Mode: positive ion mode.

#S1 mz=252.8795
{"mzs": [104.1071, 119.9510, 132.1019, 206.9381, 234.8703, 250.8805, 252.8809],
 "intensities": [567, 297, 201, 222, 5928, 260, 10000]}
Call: Likely inorganic or metal-containing ion. Estimated probability 0.80. Observed at 6.1 min.

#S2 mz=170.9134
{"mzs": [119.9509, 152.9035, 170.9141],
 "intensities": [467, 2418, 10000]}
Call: Likely inorganic or metal-containing ion. Estimated probability 0.80. Observed at 6.3 min.

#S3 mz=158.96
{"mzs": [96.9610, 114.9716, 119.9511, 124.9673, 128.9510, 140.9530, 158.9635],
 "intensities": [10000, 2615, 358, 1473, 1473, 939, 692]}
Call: Likely inorganic or metal-containing ion. Estimated probability 0.80. Observed at 6.9 min.

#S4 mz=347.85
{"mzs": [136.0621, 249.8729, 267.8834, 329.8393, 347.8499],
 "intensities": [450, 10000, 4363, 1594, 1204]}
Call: Likely inorganic or metal-containing ion. Estimated probability 0.80. Observed at 7.0 min.

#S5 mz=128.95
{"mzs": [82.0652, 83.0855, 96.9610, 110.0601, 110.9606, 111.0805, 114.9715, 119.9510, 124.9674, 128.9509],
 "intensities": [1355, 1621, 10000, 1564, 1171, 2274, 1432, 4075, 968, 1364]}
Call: Not annotated. Observed at 7.2 min.

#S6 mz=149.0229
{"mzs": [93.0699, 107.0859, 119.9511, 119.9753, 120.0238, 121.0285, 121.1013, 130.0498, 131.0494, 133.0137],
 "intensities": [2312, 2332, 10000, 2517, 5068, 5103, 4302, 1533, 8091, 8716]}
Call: Unassigned. Observed at 7.3 min.

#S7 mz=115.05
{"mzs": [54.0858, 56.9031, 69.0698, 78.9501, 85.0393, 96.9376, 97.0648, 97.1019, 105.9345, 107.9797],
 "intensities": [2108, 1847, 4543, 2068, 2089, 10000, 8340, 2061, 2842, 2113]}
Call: Not annotated. Observed at 7.3 min.

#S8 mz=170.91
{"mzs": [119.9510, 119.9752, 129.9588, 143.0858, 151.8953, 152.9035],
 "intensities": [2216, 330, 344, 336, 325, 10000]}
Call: Likely inorganic or metal-containing ion. Estimated probability 0.80. Observed at 7.4 min.

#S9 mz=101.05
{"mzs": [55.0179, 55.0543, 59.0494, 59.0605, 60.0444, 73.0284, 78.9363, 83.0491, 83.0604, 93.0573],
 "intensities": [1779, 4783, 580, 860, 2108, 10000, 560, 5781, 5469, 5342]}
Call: No confident match or formula. Observed at 7.5 min.

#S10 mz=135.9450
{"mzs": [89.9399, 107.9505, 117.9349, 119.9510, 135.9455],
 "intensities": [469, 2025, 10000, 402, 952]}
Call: Likely inorganic or metal-containing ion. Estimated probability 0.80. Observed at 7.7 min.

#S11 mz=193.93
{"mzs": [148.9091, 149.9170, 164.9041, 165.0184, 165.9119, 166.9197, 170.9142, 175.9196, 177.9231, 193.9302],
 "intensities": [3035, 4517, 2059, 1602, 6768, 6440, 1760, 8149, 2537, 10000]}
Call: Likely inorganic or metal-containing ion. Estimated probability 0.80. Observed at 7.8 min.

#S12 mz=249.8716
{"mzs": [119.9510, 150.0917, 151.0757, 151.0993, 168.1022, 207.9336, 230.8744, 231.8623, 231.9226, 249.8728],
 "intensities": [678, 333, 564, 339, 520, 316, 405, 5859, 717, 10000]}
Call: Likely inorganic or metal-containing ion. Estimated probability 0.80. Observed at 7.9 min.

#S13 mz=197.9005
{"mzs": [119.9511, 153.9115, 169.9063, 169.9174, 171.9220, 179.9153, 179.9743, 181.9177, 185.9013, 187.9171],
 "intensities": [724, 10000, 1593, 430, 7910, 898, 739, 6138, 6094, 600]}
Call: Likely inorganic or metal-containing ion. Estimated probability 0.80. Observed at 8.0 min.

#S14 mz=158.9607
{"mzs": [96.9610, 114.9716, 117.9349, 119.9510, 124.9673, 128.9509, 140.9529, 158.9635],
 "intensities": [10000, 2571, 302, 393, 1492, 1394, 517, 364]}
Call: Likely inorganic or metal-containing ion. Estimated probability 0.80. Observed at 8.2 min.

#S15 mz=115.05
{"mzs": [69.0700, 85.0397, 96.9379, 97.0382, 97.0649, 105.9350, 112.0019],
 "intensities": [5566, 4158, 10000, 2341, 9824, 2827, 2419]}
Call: Unknown. Observed at 8.3 min.

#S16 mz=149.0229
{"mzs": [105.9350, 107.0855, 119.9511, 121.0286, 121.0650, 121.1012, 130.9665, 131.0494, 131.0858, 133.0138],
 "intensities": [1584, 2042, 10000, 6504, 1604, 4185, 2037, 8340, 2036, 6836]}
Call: No confident match or formula. Observed at 8.4 min.

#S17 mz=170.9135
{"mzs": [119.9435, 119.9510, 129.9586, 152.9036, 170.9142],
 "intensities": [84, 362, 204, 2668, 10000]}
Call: Likely inorganic or metal-containing ion. Estimated probability 0.80. Observed at 8.4 min.

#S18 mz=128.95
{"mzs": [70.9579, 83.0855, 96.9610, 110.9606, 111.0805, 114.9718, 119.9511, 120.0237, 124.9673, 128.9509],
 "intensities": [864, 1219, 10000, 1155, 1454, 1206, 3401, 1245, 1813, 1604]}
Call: Likely inorganic or metal-containing ion. Estimated probability 0.80. Observed at 8.4 min.

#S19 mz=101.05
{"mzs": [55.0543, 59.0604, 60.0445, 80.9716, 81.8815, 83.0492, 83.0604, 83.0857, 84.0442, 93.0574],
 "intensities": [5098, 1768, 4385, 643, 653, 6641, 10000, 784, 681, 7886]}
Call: Unknown. Observed at 8.5 min.

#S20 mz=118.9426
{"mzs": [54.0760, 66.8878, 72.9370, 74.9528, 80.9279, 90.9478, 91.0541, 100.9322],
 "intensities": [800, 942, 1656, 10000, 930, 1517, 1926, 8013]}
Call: Likely inorganic or metal-containing ion. Estimated probability 0.80. Observed at 8.8 min.

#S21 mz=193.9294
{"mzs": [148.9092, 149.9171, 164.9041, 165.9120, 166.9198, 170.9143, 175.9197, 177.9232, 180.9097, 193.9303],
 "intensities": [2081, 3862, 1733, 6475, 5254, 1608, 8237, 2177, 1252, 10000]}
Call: Likely inorganic or metal-containing ion. Estimated probability 0.80. Observed at 8.9 min.

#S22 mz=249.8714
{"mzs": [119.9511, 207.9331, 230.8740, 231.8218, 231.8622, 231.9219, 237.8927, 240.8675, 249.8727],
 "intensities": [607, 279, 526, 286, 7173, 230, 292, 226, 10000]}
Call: Likely inorganic or metal-containing ion. Estimated probability 0.80. Observed at 8.9 min.

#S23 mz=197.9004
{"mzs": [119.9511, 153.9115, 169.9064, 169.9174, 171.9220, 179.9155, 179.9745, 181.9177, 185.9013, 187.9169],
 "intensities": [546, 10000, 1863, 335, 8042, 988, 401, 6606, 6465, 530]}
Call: Likely inorganic or metal-containing ion. Estimated probability 0.80. Observed at 9.0 min.

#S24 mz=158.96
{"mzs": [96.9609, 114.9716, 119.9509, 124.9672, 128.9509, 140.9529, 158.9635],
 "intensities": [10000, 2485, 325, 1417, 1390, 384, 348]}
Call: Likely inorganic or metal-containing ion. Estimated probability 0.80. Observed at 9.2 min.

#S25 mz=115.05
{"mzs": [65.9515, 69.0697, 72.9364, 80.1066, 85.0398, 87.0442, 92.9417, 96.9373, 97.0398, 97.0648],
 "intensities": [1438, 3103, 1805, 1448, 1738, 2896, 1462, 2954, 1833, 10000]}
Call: Not annotated. Observed at 9.3 min.

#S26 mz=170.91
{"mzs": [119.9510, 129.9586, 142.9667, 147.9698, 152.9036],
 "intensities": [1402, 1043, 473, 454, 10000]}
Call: Likely inorganic or metal-containing ion. Estimated probability 0.80. Observed at 9.4 min.

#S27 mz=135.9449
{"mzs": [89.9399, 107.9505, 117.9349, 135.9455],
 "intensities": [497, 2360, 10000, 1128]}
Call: Likely inorganic or metal-containing ion. Estimated probability 0.80. Observed at 9.7 min.

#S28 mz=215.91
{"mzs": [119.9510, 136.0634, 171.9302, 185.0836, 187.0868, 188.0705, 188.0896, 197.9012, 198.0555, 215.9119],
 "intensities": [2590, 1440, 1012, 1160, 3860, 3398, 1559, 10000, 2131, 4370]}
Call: Likely inorganic or metal-containing ion. A better scan would help confirm this. Estimated probability 0.78. Observed at 9.8 min.

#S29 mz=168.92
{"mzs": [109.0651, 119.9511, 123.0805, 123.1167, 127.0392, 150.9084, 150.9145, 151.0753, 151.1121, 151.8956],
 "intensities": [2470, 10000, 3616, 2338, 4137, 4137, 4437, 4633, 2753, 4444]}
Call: No annotation. Observed at 9.9 min.

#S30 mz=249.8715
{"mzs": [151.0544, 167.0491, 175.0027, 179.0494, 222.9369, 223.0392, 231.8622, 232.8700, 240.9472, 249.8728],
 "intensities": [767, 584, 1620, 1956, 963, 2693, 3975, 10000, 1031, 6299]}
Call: Likely inorganic or metal-containing ion. A better scan would help confirm this. Estimated probability 0.78. Observed at 10.1 min.

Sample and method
Source given for the study: environmental samples
MS platform: LTQ Orbitrap Velos Pro
Study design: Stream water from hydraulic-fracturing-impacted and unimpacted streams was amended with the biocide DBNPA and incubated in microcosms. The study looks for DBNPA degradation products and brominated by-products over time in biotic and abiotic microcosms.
Material: stream water
Health: hydraulic fracturing unimpacted
Microcosm type: biotic
Time: day 0
Setting: East Elk stream
Treatment: DBNPA biocide
Study: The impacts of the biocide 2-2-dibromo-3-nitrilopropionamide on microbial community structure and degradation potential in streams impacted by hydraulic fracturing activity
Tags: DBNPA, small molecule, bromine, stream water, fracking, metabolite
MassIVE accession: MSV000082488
